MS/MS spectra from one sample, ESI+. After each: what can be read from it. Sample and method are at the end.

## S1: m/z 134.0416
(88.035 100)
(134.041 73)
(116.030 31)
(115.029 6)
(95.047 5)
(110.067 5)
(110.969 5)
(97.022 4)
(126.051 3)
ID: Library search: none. No confident formula. Losses from the precursor: H2O to 116.030, CH2O2 to 88.035. Retention 0.3 min.

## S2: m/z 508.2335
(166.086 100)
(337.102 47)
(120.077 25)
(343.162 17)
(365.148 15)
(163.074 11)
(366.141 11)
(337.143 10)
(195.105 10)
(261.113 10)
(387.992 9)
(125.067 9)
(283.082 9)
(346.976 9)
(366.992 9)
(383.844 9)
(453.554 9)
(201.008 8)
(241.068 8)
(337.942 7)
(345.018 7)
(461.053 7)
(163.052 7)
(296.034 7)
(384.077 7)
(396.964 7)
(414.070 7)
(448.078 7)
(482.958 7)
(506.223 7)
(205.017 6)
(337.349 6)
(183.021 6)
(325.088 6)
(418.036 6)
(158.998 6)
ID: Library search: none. Tentative formulas, best first: C29H34NO7+ (69% of fragment height). Retention 0.6 min.

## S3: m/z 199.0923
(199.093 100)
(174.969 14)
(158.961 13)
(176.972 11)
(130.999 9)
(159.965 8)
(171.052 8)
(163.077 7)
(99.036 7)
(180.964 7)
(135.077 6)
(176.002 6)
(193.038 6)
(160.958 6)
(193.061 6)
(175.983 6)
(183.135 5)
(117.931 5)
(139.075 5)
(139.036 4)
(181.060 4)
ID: Tentative composition C8H16NaO4+. Another ion of the same compound would help confirm this. Retention 1.1 min.

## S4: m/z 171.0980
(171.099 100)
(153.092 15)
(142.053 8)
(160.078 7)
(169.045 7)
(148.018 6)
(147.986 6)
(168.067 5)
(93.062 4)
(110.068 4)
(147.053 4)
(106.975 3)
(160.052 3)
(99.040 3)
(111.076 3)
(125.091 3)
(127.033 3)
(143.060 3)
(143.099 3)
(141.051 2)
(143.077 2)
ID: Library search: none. No confident formula. Losses from the precursor: CH2O2 to 125.091, C2H4O2 to 111.076. Retention 2.2 min.

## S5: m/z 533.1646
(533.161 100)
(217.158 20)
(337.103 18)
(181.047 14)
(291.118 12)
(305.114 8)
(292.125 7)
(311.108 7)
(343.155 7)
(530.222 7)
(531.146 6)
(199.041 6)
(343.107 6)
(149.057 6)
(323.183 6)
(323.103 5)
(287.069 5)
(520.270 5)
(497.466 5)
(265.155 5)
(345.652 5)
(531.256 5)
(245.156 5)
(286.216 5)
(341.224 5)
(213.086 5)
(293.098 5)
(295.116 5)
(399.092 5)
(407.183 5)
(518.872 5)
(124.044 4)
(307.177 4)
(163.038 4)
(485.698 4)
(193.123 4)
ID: Tentative composition C24H30NaO12+. Another ion of the same compound would help confirm this. Retention 2.7 min.
Peak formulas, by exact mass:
149.057 = C7H10NaO2+
163.038 = C9H7O3+
193.123 = C12H17O2+
213.086 = C12H14NaO2+
217.158 = C15H21O+
265.155 = C17H22NaO+
305.114 = C18H18NaO3+
337.103 = C18H18NaO5+
343.155 = C20H23O5+
533.161 = C24H30NaO12+ precursor

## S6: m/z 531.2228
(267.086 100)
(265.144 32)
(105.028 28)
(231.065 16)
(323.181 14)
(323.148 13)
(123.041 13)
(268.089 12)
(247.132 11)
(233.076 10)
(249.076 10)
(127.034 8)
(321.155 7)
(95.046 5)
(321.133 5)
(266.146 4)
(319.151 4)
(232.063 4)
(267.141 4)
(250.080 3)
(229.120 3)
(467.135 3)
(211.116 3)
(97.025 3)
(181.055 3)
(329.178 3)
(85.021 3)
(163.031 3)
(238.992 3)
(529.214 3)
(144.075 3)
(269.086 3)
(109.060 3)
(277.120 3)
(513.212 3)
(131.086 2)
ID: Tentative composition C28H35O10+. This scan alone may not settle the call. Retention 3.0 min.
Peak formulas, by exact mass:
231.065 = C13H11O4+
247.132 = C15H19O3+
249.076 = C13H13O5+
265.144 = C15H21O4+
267.086 = C13H15O6+
319.151 = C18H23O5+
321.133 = C17H21O6+
321.155 = C14H25O8+
323.148 = C17H23O6+

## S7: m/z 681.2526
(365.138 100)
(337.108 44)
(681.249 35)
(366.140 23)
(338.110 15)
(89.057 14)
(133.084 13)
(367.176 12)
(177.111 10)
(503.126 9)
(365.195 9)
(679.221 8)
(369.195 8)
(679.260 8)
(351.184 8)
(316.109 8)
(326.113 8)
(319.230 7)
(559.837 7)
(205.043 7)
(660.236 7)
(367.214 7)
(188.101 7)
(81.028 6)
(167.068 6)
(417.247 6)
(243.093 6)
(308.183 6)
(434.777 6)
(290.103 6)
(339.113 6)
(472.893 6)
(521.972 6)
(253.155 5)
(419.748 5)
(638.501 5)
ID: Likely formula C34H42O13 ([M+Na]+, ion C34H42NaO13+). Another ion of the same compound would help confirm this. Retention 3.1 min.
Peak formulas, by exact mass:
133.084 = C6H13O3+
167.068 = C7H12NaO3+
177.111 = C8H17O4+
253.155 = C16H22NaO+
367.176 = C19H27O7+
367.214 = C20H31O6+
503.126 = C26H24NaO9+
681.249 = C34H42NaO13+ precursor

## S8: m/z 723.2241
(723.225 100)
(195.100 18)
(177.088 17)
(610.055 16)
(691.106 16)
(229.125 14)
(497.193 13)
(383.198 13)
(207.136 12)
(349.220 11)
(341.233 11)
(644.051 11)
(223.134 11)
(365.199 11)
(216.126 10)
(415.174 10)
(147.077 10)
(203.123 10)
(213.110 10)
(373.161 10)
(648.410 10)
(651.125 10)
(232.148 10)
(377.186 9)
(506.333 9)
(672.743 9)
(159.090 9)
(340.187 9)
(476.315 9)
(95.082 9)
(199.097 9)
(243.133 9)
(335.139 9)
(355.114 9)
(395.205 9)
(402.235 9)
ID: Likely formula C35H40O15 ([M+Na]+, ion C35H40NaO15+). Another ion of the same compound would help confirm this. Retention 3.1 min.
Peak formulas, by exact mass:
147.077 = C8H12NaO+
177.088 = C9H14NaO2+
199.097 = C10H15O4+
243.133 = C14H20NaO2+
341.233 = C19H33O5+
651.125 = C30H28NaO15+ (C5H12 lost)
723.225 = C35H40NaO15+ precursor

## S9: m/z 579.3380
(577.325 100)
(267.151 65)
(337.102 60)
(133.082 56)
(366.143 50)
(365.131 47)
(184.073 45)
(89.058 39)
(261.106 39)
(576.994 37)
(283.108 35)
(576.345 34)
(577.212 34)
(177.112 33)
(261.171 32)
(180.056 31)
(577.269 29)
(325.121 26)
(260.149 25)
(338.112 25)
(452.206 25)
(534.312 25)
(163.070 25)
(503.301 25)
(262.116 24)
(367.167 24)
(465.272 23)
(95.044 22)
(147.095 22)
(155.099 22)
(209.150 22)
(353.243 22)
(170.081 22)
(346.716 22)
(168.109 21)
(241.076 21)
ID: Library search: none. No confident formula. Losses from the precursor: CH3NO to 534.312. Low-mass fragments fit 89.058 C4H9O2+. Possible markers: 89.058 (polyethylene glycol unit). Retention 3.2 min.

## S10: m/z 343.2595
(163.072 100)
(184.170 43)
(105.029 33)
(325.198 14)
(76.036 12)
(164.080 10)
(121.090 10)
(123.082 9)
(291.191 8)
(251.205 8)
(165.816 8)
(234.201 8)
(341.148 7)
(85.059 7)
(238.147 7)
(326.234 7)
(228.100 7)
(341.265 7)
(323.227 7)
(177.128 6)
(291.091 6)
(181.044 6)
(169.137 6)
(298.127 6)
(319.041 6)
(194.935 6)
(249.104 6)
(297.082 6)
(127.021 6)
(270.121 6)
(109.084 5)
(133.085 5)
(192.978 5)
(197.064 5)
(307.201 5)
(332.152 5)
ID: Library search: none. Tentative formulas, best first: C18H35N2O4+ (52% of fragment height). The first would be C18H34N2O4 as [M+H]+. Under C18H35N2O4+: peaks explained: 326.234 C18H32NO4+, 184.170 C11H22NO+, 177.128 C12H17O+, 163.072 C5H11N2O4+, 123.082 C8H11O+, 105.029 C2H5N2O3+. Retention 3.2 min.

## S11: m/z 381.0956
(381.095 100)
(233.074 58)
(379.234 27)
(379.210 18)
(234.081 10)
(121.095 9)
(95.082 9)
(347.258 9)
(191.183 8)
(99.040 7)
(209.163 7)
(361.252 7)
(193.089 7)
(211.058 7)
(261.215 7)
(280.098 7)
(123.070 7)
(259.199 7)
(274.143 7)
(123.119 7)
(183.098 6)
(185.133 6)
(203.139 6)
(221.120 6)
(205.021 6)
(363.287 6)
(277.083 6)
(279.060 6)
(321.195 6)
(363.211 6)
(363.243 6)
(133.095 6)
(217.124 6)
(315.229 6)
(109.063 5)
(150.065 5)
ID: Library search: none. No confident formula. Low-mass fragments fit 133.095 C5H13N2O2+, 121.095 C4H13N2O2+. Retention 3.6 min.

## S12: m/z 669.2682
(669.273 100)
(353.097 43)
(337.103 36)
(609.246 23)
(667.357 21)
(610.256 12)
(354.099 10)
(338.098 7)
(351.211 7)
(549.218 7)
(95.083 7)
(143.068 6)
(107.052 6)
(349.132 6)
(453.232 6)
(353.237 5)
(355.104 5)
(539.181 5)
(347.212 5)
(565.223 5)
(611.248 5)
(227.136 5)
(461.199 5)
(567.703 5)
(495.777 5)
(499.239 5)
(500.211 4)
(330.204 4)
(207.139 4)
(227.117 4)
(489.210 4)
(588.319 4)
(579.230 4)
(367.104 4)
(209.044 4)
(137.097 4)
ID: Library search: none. No confident formula. Losses from the precursor: C2H4O2 to 609.246. Low-mass fragments fit 137.097 C9H13O+. Retention 3.7 min.

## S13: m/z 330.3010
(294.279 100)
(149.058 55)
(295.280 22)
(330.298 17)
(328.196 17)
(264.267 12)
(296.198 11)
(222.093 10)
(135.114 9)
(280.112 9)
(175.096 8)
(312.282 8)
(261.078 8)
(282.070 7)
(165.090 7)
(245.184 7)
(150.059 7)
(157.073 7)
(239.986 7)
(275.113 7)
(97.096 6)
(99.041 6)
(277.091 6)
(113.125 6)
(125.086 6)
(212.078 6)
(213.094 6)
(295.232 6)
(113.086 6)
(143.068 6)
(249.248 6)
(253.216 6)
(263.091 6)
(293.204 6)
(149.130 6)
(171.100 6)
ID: Tentative composition C19H40NO3+. Retention 4.1 min.

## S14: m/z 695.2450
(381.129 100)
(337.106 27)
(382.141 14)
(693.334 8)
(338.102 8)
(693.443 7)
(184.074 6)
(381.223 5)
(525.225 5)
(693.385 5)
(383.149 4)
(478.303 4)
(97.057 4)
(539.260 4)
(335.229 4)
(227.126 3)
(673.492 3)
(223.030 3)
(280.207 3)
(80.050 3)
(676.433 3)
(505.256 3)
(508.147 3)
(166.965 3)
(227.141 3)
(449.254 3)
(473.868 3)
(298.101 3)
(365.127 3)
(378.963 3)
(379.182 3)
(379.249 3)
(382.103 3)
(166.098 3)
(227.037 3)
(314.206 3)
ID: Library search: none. Tentative formulas, best first: C28H43N2O18+ (79% of fragment height). Retention 4.1 min.

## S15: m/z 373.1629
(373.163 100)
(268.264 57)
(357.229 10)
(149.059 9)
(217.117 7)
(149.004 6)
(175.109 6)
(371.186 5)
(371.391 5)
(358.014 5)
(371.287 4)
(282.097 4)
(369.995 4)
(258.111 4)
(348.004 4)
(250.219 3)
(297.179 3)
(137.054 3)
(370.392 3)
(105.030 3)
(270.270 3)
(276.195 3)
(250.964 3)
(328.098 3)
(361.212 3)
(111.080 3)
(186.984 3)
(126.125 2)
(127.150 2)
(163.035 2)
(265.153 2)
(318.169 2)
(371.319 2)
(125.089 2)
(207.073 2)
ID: Tentative composition C21H25O6+. Another ion of the same compound would help confirm this. Retention 4.1 min.

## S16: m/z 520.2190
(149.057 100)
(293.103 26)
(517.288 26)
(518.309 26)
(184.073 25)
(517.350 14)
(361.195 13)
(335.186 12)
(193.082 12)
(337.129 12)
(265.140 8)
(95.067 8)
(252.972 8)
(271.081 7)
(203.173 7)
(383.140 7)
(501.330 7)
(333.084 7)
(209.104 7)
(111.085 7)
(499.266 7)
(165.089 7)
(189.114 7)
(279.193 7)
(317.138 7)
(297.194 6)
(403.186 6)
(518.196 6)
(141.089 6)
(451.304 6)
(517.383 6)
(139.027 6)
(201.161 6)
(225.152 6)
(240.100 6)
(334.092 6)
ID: Ion formula C26H34NO10+; adduct and structure open. Another ion of the same compound would help confirm this. Some main peaks are unassigned, so the spectrum may be mixed. Retention 4.2 min.

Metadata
Organism or sample type: Homo sapiens
Acquired on: maXis
Clinical group: healthy
Material: skin
Project: DrugMetabolism
MassIVE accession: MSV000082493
